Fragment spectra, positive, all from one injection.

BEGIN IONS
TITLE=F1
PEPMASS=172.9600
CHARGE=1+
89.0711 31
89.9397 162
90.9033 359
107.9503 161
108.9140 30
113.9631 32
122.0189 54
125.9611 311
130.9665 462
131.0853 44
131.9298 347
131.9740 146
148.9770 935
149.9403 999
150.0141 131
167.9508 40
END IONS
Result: Reads as inorganic or metal-containing ion. Retention 300 s.

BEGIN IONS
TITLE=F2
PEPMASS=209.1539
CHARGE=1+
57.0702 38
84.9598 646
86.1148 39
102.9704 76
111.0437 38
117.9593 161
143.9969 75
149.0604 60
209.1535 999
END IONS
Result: Ion formula probably C13H21O2+. A better scan would help confirm this. Retention 307 s.

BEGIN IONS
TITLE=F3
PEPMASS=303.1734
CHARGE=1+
69.0701 161 C5H9+
81.0699 275 C6H9+
82.9261 56
83.0856 132 C6H11+
84.0445 79 C4H6NO+
84.9596 148
87.0262 69 C4H7S+
91.1269 65
112.0391 128 C5H6NO2+
116.0164 110 C4H6NOS+
116.0528 153 C5H10NS+
130.0497 162 C5H8NO3+
142.1588 465 C9H20N+
144.0115 72 C5H6NO2S+
162.0218 144 C5H8NO3S+
167.0407 61
183.1196 73 C11H19S+
200.1462 999 C11H22NS+
200.1644 866 C11H22NO2+
256.8817 120
286.1474 473 C14H24NO3S+
303.1741 492 C14H27N2O3S+ precursor
END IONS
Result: Likely 2-[(2-octyl-1,3-thiazolidine-4-carbonyl)amino]acetic acid, CCCCCCCCC1NC(C(=O)NCC(=O)O)CS1 or a close isomer (C14H26N2O3S, [M+H]+). Likely class: Carboxylic acids and derivatives. Retention 287 s.
Chance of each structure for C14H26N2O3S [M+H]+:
- 2-[(2-octyl-1,3-thiazolidine-4-carbonyl)amino]acetic acid, CCCCCCCCC1NC(C(=O)NCC(=O)O)CS1: 0.72
- none of these: 0.28

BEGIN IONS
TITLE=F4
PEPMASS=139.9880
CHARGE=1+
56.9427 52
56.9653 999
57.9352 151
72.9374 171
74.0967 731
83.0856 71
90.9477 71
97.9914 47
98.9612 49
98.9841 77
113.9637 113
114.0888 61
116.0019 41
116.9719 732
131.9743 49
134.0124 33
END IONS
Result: Reads as inorganic or metal-containing ion. Retention 309 s.

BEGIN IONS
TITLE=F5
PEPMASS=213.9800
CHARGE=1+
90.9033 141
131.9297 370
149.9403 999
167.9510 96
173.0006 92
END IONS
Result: Reads as inorganic or metal-containing ion. Retention 300 s.

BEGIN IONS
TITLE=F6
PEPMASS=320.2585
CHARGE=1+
50.7047 28
66.6306 27
91.5159 29
91.6074 33
162.4720 28
302.2470 438 C20H32NO+
320.2574 999 C20H34NO2+ precursor
END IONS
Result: Ion formula C20H34NO2+; adduct and structure open. A better scan would help confirm this. Retention 289 s.
Chance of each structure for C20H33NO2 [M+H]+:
- CC(O)C1CCC2C3CCC4NC(=O)CCC4(C)C3CCC12C: 0.07
- CC12CCCC1C1CCC3CC(=O)NC(CO)CC3(C)C1CC2: 0.03
- none of these: 0.90

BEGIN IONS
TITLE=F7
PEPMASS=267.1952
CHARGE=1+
68.0522 44
69.0698 51 C5H9+
81.0698 67 C6H9+
83.0858 78 C6H11+
91.0541 107 C7H7+
93.0695 66 C7H9+
95.0854 123 C7H11+
107.0857 58 C8H11+
123.0793 62
125.9500 46
147.1175 92 C11H15+
229.2216 69
239.2000 69 C15H27O2+
245.1386 59
267.1953 999 C16H27O3+ precursor
END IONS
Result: Ion formula probably C16H27O3+. Retention 302 s.
Chance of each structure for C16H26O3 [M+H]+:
- CC(=O)OC12CCCC(C)(CCC3C1CC3(C)C)O2: 0.08
- CC(CO)C1CCC(C)C2CCC3(C)C=CC12OO3: 0.04
- none of these: 0.88

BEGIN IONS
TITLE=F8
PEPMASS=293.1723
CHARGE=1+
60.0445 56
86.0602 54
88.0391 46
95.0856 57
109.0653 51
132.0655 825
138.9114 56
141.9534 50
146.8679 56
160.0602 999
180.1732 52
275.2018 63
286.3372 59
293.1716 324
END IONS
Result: Small ions: 132.0655 C5H10NO3+, 109.0653 C7H9O+, 95.0856 C7H11+, 86.0602 C4H8NO+, 60.0445 C2H6NO+. Retention 291 s.

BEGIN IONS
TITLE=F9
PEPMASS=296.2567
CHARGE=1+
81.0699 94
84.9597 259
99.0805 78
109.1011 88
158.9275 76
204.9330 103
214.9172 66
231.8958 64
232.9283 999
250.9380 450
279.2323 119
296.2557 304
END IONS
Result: Reads as inorganic or metal-containing ion. Retention 298 s.

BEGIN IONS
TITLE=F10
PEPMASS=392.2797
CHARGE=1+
68.9062 49
84.0843 43
150.1249 53
360.2534 286 C22H34NO3+
392.2798 999 C23H38NO4+ precursor
END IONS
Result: Ion formula probably C23H38NO4+. Likely class: Prenol lipids. Retention 298 s.
Chance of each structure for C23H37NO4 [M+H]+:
- CCN1CC2(C)CCC(OC)C34C5CC6C(OC)CC(O)(C(CC23)C14)C5C6O: 0.42
- CCN1CC2CCC(OC)C34C2CC(C)(C13)C1(O)CC(OC)C2CC4C1C2O: 0.12
- CCN1CC2(COC)CCCC34C5CC6C(OC)CC(O)(C(CC23)C14)C5C6O: 0.09
- none of these: 0.37

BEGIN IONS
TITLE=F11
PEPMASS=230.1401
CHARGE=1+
68.9495 29
124.0867 147 C6H10N3+
148.0864 146 C8H10N3+
177.1162 34
189.1114 40
230.1401 999 C12H16N5+ precursor
END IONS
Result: Ion formula probably C12H16N5+. Retention 292 s.

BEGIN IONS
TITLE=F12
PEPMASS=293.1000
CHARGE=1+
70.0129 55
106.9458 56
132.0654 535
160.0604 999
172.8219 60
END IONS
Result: Small ions: 160.0604 C6H10NO4+, 132.0654 C5H10NO3+. Retention 292 s.

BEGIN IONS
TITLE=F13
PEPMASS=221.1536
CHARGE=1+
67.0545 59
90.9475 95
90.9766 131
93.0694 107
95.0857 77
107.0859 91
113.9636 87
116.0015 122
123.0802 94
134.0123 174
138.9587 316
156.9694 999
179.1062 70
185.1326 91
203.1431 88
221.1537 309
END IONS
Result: Ion formula probably C14H21O2+. Much of the strong signal is not assigned to this ion. Retention 293 s.

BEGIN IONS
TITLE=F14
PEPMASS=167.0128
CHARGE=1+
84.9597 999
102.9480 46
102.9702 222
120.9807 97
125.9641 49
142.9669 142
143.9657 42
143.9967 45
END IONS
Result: Reads as inorganic or metal-containing ion. Retention 293 s.

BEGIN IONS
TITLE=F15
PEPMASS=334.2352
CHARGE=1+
105.0699 735 C8H9+
214.9929 53
224.1238 73
289.2015 57
331.7732 57
334.2350 999 C18H33NNaO3+ precursor
END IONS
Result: Ion formula probably C18H33NNaO3+. This ion alone may not settle the call. Retention 290 s.

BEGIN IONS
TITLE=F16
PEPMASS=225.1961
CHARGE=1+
57.0177 40
70.0955 36
83.0854 54 C6H11+ from *C1CCCCC1
84.9597 92
94.9732 37
100.1121 575 C6H14N+ from *NC1CCCCC1
128.9576 46
138.0923 40 C8H12NO+
143.1175 52 C7H15N2O+ from *NC(=O)NC1CCCCC1
214.8730 39
225.1960 999 C13H25N2O+ precursor
END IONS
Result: Likely Dicyclohexylurea, O=C(NC1CCCCC1)NC1CCCCC1 (C13H24N2O, [M+H]+). A better scan would help confirm this. Retention 288 s.
Chance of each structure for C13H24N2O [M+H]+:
- Dicyclohexylurea, O=C(NC1CCCCC1)NC1CCCCC1: 0.83
- none of these: 0.17

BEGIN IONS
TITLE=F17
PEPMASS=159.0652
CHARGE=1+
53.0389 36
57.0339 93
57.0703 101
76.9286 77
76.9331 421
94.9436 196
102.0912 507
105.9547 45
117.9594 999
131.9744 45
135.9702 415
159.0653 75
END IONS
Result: Reads as inorganic or metal-containing ion. Retention 286 s.

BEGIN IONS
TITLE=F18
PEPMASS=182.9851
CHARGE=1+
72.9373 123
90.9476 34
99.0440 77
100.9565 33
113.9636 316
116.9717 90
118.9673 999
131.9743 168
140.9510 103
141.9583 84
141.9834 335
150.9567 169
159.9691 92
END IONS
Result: Reads as inorganic or metal-containing ion. Retention 301 s.

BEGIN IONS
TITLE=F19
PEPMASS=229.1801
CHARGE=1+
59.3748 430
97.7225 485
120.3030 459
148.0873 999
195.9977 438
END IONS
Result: Ion formula C13H25O3+; adduct and structure open. A better scan would help confirm this. Retention 307 s.

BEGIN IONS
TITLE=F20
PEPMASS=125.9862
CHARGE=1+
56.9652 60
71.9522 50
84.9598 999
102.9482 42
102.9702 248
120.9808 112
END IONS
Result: Probably not a sample metabolite as such: calcium adduct ion, CaC3H4NO2+. Retention 302 s.

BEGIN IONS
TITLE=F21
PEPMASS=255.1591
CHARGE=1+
57.0704 74 C4H9+
95.0855 39
107.0854 36
109.1012 236 C8H13+
111.0802 36
125.0961 44 C8H13O+
135.0803 39
137.0960 104 C9H13O+
139.0753 130 C8H11O2+
149.1321 168 C11H17+
151.1476 141 C11H19+
167.1432 125 C11H19O+
193.1587 34
195.1379 999 C12H19O2+
196.1407 85
232.9283 49
255.1599 96 C14H23O4+ precursor
END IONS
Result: Ion C14H23O4+, likely [M+H]+ of C14H22O4; structure open. Retention 285 s.

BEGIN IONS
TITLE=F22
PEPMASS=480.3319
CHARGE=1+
73.9093 33
82.0912 36
85.0573 40
316.2625 859 C21H34NO+
334.2731 47 C21H36NO2+
384.0872 44
480.3311 999 C27H46NO6+ precursor
END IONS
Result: Ion formula probably C27H46NO6+. Retention 285 s.

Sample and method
Source: Homo sapiens
Instrument: Q Exactive
Sample: extract: methanol-water (4:1); time: Visit1; sampling clock time: 23:15; material: blood plasma; clinical group: sleep deprivation; method: C18 positive mode Q Exactive
Data set: ONR Primary - Human-Plasma
Accession: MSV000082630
